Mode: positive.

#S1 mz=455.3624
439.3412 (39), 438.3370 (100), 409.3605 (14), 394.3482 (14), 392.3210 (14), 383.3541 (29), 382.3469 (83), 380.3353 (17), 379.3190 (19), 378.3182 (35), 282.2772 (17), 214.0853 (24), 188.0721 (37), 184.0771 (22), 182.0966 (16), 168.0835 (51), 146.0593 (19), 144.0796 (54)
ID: Ion formula probably C29H47N2O2+. This scan alone may not settle the call. RT = 398 s

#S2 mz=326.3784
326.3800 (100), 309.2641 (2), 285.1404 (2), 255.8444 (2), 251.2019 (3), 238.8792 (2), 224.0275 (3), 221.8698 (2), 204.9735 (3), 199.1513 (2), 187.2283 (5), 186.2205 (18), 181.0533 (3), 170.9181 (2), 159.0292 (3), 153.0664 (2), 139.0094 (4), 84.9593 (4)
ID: [M]+ of C22H48N; a weak lead is Didecyl-dimethylammonium, CCCCCCCCCC[N+](C)(C)CCCCCCCCCC or something close to it. RT = 380 s

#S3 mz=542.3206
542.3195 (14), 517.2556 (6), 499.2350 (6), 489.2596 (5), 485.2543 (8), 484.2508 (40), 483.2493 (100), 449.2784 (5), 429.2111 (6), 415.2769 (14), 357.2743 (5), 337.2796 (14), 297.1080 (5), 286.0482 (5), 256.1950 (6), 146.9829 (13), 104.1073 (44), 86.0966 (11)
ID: Likely formula C26H50NO7P ([M+Na]+, ion C26H50NNaO7P+). Likely class: Glycerophospholipids. RT = 361 s.
Assigned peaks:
- 542.3195 C26H50NNaO7P+ (precursor)
- 483.2493 C23H41NaO7P+ (loss of C3H9N)
- 449.2784 C24H43NaO4P+ (loss of C2H7NO3)
- 357.2743 C22H38NaO2+
- 104.1073 C5H14NO+
- 86.0966 C5H12N+

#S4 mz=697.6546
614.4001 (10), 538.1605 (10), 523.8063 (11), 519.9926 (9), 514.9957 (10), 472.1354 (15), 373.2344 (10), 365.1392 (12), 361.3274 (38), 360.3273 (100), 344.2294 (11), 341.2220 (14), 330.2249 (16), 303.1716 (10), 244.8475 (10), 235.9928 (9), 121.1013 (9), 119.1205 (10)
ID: Ion formula probably C44H86N2NaO2+. This scan alone may not settle the call. RT = 387 s

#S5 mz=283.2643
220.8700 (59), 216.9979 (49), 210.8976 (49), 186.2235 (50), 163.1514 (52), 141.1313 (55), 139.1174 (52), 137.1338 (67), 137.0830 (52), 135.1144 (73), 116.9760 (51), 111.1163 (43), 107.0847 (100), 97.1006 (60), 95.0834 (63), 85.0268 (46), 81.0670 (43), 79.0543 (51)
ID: Ion formula probably C18H35O2+. Much of the strong signal is not assigned to this ion. RT = 397 s

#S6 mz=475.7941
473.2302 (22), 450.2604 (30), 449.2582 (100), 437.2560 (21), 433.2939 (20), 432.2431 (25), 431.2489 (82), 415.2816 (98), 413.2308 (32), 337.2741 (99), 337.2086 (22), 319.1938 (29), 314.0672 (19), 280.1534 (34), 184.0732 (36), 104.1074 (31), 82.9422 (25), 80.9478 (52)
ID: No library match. No confident formula. Small ions: 104.1074 C5H14NO+. Possible markers: 104.1074 (choline). RT = 361 s

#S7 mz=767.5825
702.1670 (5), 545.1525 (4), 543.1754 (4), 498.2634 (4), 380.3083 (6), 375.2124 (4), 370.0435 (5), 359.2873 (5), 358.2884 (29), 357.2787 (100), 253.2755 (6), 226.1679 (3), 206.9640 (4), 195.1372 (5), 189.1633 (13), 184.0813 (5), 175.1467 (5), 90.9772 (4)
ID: Likely CC(CCC(=O)OC1CCC2(C)C(C1)CC(O)C1C2CCC2(C)C(C(C)CCC(=O)O)CCC12)C1CCC2C3CC(O)C4CC(O)CCC4(C)C3CCC12C or a close isomer (C48H78O7, [M+H]+). Likely class: Steroids and steroid derivatives. RT = 400 s.
Assigned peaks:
- 375.2124 C29H27+
- 358.2884 C24H38O2+•
- 357.2787 C24H37O2+
- 195.1372 C12H19O2+
- 189.1633 C14H21+

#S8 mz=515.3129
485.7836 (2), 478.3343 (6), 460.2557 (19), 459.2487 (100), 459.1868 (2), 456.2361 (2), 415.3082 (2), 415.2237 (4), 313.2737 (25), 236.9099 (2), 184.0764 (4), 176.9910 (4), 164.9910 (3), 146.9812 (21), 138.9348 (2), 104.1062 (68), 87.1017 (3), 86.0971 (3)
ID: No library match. Tentative formulas, best first: C29H43N2O6+ 0.10. Mass differences fit C4H8 to 459.2487. Small ions: 104.1062 C5H14NO+. Possible markers: 104.1062 (choline). RT = 374 s

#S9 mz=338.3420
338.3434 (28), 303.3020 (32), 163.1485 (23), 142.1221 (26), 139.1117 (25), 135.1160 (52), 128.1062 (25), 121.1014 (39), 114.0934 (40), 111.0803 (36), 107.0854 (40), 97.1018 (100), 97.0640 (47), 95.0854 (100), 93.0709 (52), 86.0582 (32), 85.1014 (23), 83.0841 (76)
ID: Likely formula C22H43NO ([M+H]+, ion C22H44NO+). RT = 381 s.
Assigned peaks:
- 338.3434 C22H44NO+ (precursor)
- 163.1485 C12H19+
- 142.1221 C8H16NO+
- 139.1117 C9H15O+
- 135.1160 C10H15+
- 128.1062 C7H14NO+
- 121.1014 C9H13+
- 111.0803 C7H11O+
- 107.0854 C8H11+
- 97.1018 C7H13+
- 97.0640 C6H9O+
- 95.0854 C7H11+
- 85.1014 C6H13+

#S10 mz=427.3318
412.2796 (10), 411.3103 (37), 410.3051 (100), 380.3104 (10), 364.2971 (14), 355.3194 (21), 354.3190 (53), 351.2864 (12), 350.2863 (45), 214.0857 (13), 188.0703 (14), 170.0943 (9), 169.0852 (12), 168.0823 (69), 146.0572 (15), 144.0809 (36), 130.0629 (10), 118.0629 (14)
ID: Ion formula probably C27H43N2O2+. This scan alone may not settle the call. RT = 386 s

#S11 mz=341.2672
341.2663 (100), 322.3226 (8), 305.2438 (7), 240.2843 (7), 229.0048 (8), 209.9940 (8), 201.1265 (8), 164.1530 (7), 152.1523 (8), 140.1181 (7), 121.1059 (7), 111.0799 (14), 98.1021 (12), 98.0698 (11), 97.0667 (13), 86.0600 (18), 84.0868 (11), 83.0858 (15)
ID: Ion formula probably C20H37O4+. This scan alone may not settle the call. RT = 404 s

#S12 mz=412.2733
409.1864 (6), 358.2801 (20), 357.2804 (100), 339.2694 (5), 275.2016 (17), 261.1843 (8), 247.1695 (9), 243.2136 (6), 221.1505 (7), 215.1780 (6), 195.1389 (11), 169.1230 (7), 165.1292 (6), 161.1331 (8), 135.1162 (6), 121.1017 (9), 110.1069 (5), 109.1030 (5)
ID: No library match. No confident formula. Small ions: 169.1230 C10H17O2+, 161.1331 C12H17+, 135.1162 C10H15+, 121.1017 C9H13+. RT = 359 s

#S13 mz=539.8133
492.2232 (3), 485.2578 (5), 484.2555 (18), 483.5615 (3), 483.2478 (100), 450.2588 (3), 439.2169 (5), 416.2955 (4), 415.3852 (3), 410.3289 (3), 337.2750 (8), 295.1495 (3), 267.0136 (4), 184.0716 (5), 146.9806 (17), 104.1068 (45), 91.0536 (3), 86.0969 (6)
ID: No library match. No confident formula. Small ions: 104.1068 C5H14NO+, 86.0969 C5H12N+. Possible markers: 104.1068 (choline). RT = 364 s

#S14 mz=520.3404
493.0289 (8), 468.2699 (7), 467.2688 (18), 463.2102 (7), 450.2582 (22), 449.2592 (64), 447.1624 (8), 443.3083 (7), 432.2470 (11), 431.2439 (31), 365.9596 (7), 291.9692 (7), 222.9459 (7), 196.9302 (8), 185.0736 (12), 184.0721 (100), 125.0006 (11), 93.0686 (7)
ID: Tentatively the lipid LPC 18:2 (C26H50NO7P, [M+H]+). RT = 353 s.
Assigned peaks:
- 431.2439 C21H38NO6P+•
- 184.0721 C9H12O4+•
- 125.0006 C2H6O4P+

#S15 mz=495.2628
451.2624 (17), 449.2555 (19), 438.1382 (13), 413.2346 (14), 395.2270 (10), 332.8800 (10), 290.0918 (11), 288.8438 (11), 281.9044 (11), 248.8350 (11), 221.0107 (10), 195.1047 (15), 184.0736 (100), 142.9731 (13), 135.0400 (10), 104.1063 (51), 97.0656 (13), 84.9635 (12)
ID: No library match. No confident formula. Mass differences fit CH2O2 to 449.2555. Small ions: 104.1063 C5H14NO+, 97.0656 C6H9O+. Possible markers: 104.1063 (choline). RT = 351 s

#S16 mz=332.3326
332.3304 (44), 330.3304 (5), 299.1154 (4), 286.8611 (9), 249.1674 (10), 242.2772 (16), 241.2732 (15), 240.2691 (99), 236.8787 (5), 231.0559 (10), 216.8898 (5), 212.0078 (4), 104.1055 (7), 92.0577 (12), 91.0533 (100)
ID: Likely Benzyl-dimethyl-tetradecylammonium, CCCCCCCCCCCCCC[N+](C)(C)Cc1ccccc1 or a close isomer (C23H42N, [M]+). This scan alone may not settle the call. RT = 373 s.
Assigned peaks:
- 332.3304 C23H42N+ (precursor)
- 240.2691 C16H34N+ (loss of C7H8)
- 91.0533 C7H7+
Candidates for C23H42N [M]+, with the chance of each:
- Benzyl-dimethyl-tetradecylammonium, CCCCCCCCCCCCCC[N+](C)(C)Cc1ccccc1: 0.35
- benzyl-dodecyl-methyl-propylazanium, CCCCCCCCCCCC[N+](C)(CCC)Cc1ccccc1: 0.03
- none of these: 0.62

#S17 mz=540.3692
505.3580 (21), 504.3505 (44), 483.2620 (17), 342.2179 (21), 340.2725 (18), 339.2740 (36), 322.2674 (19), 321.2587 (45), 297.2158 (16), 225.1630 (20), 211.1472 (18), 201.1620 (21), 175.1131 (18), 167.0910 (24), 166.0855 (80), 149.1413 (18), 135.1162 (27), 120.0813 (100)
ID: Likely Phe-DCA, CC(CCC(=O)NC(Cc1ccccc1)C(=O)O)C1CCC2C3CCC4CC(O)CCC4(C)C3CC(O)C12C or a close isomer (C33H49NO5, [M+H]+). RT = 374 s

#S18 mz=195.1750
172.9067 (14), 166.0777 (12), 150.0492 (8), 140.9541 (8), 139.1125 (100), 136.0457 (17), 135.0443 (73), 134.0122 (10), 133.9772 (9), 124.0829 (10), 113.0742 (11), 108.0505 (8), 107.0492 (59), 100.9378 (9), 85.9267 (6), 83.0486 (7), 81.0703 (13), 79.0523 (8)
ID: Likely formula C13H22O ([M+H]+, ion C13H23O+). RT = 372 s

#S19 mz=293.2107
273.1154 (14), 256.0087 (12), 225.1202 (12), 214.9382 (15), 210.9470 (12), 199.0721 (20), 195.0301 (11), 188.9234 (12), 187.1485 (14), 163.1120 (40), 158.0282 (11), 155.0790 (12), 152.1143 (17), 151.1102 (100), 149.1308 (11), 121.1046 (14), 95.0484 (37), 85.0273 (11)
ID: Ion formula probably C18H29O3+. Much of the strong signal is not assigned to this ion. RT = 366 s

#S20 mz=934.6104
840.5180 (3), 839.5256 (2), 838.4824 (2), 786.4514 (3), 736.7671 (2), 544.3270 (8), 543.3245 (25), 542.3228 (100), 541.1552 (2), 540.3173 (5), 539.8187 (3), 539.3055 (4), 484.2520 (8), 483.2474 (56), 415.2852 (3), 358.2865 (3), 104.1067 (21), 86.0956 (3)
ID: Ion formula probably C50H90NNaO11P+. Another ion of the same compound would help confirm this. RT = 361 s.
Assigned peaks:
- 104.1067 C5H14NO+

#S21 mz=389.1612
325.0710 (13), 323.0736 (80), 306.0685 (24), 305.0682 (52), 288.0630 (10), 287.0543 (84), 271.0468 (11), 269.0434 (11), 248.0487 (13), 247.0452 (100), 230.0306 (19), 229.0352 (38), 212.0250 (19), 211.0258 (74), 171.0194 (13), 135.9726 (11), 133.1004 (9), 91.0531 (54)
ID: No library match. No confident formula. Small ions: 133.1004 C10H13+. RT = 381 s

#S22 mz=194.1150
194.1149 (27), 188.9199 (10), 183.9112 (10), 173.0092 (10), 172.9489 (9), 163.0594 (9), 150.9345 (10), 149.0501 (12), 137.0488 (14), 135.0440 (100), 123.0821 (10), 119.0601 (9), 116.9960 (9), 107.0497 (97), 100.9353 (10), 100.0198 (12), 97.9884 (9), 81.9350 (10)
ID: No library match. No confident formula. Small ions: 119.0601 C7H7N2+. RT = 369 s

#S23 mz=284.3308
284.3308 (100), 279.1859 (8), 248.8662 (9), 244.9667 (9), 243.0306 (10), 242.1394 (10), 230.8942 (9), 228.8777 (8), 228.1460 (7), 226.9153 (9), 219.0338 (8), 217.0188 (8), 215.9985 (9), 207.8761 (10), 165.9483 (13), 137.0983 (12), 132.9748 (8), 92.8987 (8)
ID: Ion formula probably C19H42N+. RT = 371 s

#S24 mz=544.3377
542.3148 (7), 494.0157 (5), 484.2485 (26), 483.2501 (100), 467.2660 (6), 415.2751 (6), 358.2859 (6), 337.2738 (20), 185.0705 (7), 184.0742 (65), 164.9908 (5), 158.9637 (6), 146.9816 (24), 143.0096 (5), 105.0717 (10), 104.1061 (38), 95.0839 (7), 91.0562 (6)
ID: Ion formula probably C26H52NNaO7P+. Likely class: Glycerophospholipids. RT = 365 s.
Assigned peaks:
- 337.2738 C21H37O3+
- 146.9816 C2H5NaO4P+
- 104.1061 C5H14NO+

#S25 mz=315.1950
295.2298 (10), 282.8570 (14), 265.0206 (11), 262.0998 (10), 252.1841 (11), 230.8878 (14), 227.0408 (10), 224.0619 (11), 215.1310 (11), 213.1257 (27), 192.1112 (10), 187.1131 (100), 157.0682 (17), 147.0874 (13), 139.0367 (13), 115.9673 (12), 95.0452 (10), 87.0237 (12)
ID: Likely formula C20H26O3 ([M+H]+, ion C20H27O3+). RT = 370 s

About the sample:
Source given for the study: multiple bacteria species
Instrument: maXis
Run details: time: 72 h anaerobic incubation; extract: methanol; method: polar C18 reverse phase, positive ESI, maXis Q-ToF; strain: Bifidobacterium sp. 12_1_47BFAA; material: bacterial culture; medium: fecal culture medium with bile salts
Study: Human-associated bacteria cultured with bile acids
Tags: bacteria, cultures, bile acids, anaerobes, LC-MS/MS, metabolomics
MassIVE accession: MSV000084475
